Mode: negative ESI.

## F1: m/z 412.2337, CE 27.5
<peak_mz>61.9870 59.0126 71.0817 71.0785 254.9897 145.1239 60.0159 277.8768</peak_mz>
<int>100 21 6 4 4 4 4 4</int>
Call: Tentative composition C21H34NO7-.

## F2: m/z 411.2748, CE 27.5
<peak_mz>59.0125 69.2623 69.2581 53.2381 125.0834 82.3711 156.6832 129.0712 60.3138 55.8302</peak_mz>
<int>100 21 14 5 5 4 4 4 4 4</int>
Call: Ion C23H39O6-, likely [M-H]- of C23H40O6; structure open.

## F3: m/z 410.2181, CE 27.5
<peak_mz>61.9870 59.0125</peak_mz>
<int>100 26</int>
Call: Tentative composition C21H32NO7-.

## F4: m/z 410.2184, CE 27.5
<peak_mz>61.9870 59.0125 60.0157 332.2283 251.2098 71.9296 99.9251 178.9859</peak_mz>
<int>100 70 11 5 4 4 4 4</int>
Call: Tentative composition C21H32NO7-.

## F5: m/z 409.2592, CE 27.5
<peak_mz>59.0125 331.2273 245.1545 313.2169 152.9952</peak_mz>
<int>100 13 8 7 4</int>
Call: Composition C23H37O6-; not identified further.

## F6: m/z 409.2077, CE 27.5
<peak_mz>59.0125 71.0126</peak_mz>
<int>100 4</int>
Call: Tentative composition C18H33O10-. This spectrum alone may not be enough to confirm it.

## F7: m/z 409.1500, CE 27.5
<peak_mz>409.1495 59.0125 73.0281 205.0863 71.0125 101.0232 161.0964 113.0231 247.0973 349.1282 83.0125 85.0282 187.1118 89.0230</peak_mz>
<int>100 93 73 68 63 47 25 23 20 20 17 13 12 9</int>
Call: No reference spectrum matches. No confident formula. Precursor loses C6H10O5 to 247.0973.

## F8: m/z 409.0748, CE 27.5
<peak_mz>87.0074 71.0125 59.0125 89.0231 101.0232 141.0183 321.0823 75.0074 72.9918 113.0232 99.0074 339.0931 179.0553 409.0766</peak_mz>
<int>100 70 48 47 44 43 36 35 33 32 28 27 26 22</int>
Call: Probably not a sample metabolite as such: magnesium adduct ion, MgC18H18O8Na-.

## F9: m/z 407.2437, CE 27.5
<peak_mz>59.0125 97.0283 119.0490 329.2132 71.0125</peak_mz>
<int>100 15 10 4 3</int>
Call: Ion C23H35O6-, likely [M-H]- of C23H36O6; structure open.

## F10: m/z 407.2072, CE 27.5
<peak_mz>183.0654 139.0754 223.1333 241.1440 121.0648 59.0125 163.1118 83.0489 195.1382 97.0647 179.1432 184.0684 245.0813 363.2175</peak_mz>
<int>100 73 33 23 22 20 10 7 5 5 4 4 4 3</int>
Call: Composition C22H31O7-; not identified further.

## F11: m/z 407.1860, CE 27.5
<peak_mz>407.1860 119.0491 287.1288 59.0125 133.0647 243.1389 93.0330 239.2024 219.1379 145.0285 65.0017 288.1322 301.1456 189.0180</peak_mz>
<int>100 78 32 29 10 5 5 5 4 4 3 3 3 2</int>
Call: Composition C25H27O5-; not identified further.

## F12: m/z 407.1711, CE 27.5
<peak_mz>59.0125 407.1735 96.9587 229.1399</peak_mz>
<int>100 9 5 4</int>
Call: Tentative composition C21H27O8-.

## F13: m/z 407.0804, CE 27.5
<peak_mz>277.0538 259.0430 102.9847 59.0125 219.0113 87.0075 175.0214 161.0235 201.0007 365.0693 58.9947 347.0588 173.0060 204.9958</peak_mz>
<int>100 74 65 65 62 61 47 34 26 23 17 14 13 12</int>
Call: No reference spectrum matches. Candidate ion formulas, none certain: C18H14F3N4O2S- 0.53. The first would be C18H15F3N4O2S as [M-H]-. Under C18H14F3N4O2S-: assigned ions: 365.0693 C16H12F3N4OS-, 347.0588 C16H10F3N4S-, 58.9947 C2FO-. Precursor loses C2H2O to 365.0693, C2H4O2 to 347.0588.

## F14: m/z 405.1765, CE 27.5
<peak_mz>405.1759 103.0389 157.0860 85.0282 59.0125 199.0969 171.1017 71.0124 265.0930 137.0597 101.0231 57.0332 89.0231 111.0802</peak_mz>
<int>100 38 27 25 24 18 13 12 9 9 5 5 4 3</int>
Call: Ion C18H29O10-, likely [M-H]- of C18H30O10; structure open.

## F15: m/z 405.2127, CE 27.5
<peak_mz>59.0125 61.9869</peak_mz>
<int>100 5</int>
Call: Tentative composition C19H33O9-.

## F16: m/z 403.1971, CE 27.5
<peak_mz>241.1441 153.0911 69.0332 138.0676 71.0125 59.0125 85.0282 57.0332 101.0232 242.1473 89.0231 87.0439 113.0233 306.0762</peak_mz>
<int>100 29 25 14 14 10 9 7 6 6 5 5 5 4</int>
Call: Ion C19H31O9-, likely [M-H]- of C19H32O9; structure open.
Fragment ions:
241.1441 = C13H21O4-

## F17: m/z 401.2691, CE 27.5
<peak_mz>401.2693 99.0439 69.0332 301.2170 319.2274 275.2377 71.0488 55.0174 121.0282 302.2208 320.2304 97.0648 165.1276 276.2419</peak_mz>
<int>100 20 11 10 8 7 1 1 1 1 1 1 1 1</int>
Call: Composition C25H37O4-; not identified further.

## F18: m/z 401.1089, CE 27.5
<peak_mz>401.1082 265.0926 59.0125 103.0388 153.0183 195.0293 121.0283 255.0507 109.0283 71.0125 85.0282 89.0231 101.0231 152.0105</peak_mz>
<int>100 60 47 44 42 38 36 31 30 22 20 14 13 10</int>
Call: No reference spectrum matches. No confident formula. Precursor loses C6H10O4 to 255.0507.

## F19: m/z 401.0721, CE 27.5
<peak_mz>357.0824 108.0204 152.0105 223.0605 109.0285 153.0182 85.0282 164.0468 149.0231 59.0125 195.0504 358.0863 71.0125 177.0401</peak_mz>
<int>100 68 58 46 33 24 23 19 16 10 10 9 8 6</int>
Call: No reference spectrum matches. No confident formula. Precursor loses CO2 to 357.0824. Fragments with one fitting formula: 108.0204 C4H2N3O-.

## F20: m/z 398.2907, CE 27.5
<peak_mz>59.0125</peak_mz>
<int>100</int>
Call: Ion C22H40NO5-, likely [M-H]- of C22H41NO5; structure open.

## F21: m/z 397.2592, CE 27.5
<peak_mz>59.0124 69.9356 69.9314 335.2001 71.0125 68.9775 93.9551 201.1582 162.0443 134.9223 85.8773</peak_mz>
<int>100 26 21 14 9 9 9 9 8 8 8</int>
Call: Tentative composition C22H37O6-.

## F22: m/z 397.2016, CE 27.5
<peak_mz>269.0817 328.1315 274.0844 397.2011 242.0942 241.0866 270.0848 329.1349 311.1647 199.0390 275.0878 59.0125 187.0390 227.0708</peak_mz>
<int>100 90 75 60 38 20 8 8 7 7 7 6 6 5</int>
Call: Ion C24H29O5-, likely [M-H]- of C24H30O5; structure open.
Fragment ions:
227.0708 = C14H11O3-
241.0866 = C15H13O3-
242.0942 = C15H14O3-•
269.0817 = C16H13O4-
274.0844 = C15H14O5-•
328.1315 = C19H20O5-•
397.2011 = C24H29O5- precursor

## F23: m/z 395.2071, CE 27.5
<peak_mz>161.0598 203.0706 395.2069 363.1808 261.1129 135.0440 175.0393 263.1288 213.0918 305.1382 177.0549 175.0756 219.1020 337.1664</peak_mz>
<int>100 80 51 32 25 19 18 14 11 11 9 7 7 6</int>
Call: Tentative composition C21H31O7-.

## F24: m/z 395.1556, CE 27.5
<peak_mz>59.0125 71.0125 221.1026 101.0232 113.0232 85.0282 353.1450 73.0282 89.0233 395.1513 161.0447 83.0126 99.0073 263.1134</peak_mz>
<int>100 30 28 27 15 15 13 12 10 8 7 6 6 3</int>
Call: Ion C16H27O11-, likely [M-H]- of C16H28O11; structure open.

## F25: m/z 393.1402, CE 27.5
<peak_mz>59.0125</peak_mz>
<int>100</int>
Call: Tentative composition C16H25O11-.

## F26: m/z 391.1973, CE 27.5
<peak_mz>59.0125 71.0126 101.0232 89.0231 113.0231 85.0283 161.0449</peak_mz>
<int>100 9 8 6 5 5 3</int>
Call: Tentative composition C18H31O9-. This spectrum alone may not be enough to confirm it.

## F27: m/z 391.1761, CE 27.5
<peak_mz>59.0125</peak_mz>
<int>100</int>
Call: Ion C21H27O7-, likely [M-H]- of C21H28O7; structure open.

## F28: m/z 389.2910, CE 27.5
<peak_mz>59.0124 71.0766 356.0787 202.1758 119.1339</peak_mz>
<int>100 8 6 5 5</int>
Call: Tentative composition C21H41O6-.

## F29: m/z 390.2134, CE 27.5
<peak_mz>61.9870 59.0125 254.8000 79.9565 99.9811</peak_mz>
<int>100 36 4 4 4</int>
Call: Tentative composition C18H32NO8-.

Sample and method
Species named by the depositors: Citrus trifoliata
Mass spectrometer: Q Exactive
Study: Reference metabolome of Citrus trifoliata, several tissues, redundant spectra removed
